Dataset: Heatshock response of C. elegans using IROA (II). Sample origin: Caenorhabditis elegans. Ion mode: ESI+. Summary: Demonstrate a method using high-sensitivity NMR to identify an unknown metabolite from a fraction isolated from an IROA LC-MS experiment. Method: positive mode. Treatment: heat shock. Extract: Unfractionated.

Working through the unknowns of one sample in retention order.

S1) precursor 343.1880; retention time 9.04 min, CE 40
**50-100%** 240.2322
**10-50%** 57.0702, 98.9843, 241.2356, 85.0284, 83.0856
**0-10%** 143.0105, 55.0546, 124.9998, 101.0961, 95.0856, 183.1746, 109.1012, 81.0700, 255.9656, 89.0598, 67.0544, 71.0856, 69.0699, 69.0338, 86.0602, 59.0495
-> Fragments: 98.9843 H4O4P+, 57.0702 C4H9+. Tentative composition C14H32O7P+. Some main peaks are unassigned, so the spectrum may be mixed.

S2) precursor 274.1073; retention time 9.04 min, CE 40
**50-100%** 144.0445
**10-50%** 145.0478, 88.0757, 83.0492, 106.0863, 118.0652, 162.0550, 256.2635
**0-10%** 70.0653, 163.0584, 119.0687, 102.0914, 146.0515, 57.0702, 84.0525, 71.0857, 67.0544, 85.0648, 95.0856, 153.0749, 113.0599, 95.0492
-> Fragments with one fitting formula: 118.0652 C8H8N+, 106.0863 C4H12NO2+, 102.0914 C5H12NO+, 88.0757 C4H10NO+, 83.0492 C5H7O+, 70.0653 C4H8N+. Formula: undetermined. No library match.

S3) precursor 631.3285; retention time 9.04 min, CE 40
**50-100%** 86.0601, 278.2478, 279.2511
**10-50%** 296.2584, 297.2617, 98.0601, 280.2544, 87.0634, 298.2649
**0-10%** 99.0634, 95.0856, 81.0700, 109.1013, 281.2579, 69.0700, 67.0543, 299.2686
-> Fragments with one fitting formula: 98.0601 C5H8NO+, 95.0856 C7H11+, 86.0601 C4H8NO+. Formula: undetermined. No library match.

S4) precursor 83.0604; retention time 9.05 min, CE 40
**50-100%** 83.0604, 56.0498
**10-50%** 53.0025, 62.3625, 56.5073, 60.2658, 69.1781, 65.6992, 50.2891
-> Neutral losses: HCN to 56.0498. C4H7N2+; most likely C4H6N2 as [M+H]+. No structure assigned. Some main peaks are unassigned, so the spectrum may be mixed.

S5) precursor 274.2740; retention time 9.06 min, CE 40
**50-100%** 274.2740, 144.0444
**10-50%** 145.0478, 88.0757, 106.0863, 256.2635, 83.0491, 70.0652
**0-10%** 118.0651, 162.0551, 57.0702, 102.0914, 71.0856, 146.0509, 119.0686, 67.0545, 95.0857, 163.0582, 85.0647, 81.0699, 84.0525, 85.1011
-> Neutral losses: H2O to 256.2635. Composition C16H36NO2+; not identified further.

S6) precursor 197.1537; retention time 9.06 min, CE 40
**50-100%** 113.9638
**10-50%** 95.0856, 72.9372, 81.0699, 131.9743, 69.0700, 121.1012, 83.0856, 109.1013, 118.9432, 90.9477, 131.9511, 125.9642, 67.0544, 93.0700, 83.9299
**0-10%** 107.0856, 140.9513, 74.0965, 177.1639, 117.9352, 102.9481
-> Fragment formulas: 95.0856 C7H11+, 81.0699 C6H9+. Composition C12H21O2+; not identified further. Some main peaks are unassigned, so the spectrum may be mixed.

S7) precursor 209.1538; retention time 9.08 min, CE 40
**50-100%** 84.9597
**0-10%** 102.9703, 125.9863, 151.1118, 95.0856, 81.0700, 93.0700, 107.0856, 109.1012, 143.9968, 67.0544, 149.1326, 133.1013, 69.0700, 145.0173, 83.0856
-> Assigned ions: 151.1118 C10H15O+, 95.0856 C7H11+, 81.0700 C6H9+. C13H21O2+; most likely C13H20O2 as [M+H]+. No structure assigned. Some main peaks are unassigned, so the spectrum may be mixed.

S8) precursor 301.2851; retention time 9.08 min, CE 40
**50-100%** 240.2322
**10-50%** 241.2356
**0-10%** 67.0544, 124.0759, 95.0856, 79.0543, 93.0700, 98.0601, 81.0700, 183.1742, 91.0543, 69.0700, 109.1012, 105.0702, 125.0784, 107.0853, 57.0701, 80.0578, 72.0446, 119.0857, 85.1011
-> Main product ions: 240.2322 C15H30NO+, 124.0759 C7H10NO+, 95.0856 C7H11+, 67.0544 C5H7+. Likely lauramidopropyl dimethylamine oxide, CCCCCCCCCCCC(=O)NCCC[N+](C)(C)[O-] or a close isomer (C17H36N2O2, [M+H]+). Class: Fatty Acyls. The spectrum may be mixed.
Structure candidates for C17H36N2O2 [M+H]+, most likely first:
  72% lauramidopropyl dimethylamine oxide, CCCCCCCCCCCC(=O)NCCC[N+](C)(C)[O-]
  28% not listed

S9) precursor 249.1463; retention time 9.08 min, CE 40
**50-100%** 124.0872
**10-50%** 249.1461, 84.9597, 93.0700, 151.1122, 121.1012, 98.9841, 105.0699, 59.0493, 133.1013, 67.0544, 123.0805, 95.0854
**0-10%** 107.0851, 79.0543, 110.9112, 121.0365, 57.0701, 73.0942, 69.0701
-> Composition C13H22NaO3+; not identified further. This ion alone may not settle the call.

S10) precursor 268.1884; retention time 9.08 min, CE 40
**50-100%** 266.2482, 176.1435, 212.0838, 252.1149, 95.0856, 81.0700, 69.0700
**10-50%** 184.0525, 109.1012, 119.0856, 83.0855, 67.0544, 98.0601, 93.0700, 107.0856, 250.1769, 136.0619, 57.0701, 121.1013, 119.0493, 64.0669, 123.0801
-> Neutral losses: H2O to 250.1769. Fragments with one fitting formula: 136.0619 C5H6N5+, 83.0855 C6H11+, 69.0700 C5H9+, 67.0544 C5H7+, 57.0701 C4H9+. Formula: undetermined. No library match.

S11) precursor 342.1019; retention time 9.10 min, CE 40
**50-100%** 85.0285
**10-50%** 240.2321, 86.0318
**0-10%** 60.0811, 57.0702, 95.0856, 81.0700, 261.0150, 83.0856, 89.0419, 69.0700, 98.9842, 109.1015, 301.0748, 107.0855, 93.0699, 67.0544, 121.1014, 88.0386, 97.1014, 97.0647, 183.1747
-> Fragments with one fitting formula: 95.0856 C7H11+, 85.0285 C4H5O2+, 83.0856 C6H11+, 81.0700 C6H9+, 60.0811 C3H10N+, 57.0702 C4H9+. Formula: undetermined. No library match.

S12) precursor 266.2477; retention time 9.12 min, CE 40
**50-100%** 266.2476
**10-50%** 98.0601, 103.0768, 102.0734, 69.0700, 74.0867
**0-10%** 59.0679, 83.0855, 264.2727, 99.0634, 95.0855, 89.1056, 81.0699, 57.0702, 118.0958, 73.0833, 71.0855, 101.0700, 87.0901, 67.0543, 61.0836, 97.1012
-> Fragments with one fitting formula: 98.0601 C5H8NO+, 95.0855 C7H11+, 83.0855 C6H11+, 81.0699 C6H9+, 71.0855 C5H11+, 69.0700 C5H9+, 67.0543 C5H7+, 57.0702 C4H9+. Formula: undetermined. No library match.

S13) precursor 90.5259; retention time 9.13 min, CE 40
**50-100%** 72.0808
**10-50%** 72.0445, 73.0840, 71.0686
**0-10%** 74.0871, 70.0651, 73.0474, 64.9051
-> Formula: undetermined. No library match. The spectrum may be mixed.

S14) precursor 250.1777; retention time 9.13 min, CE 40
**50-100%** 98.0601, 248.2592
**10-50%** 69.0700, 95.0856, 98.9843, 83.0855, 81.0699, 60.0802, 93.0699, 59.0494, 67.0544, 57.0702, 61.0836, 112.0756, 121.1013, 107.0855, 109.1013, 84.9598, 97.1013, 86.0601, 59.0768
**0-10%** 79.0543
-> [M+Na]+ of C13H25NO2; a weak lead is 13-aminotridec-8-enoic acid, NCCCCC=CCCCCCCC(=O)O or something close to it. Class: Fatty Acyls. This ion alone may not settle the call. The spectrum may be mixed.

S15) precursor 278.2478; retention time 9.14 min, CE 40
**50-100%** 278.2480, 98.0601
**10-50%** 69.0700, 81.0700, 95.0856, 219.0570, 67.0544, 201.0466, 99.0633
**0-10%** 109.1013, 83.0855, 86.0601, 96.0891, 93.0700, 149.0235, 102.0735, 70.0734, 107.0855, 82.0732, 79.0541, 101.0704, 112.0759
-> Fragments with one fitting formula: 109.1013 C8H13+, 98.0601 C5H8NO+, 95.0856 C7H11+, 86.0601 C4H8NO+, 83.0855 C6H11+, 81.0700 C6H9+, 69.0700 C5H9+, 67.0544 C5H7+. Formula: undetermined. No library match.
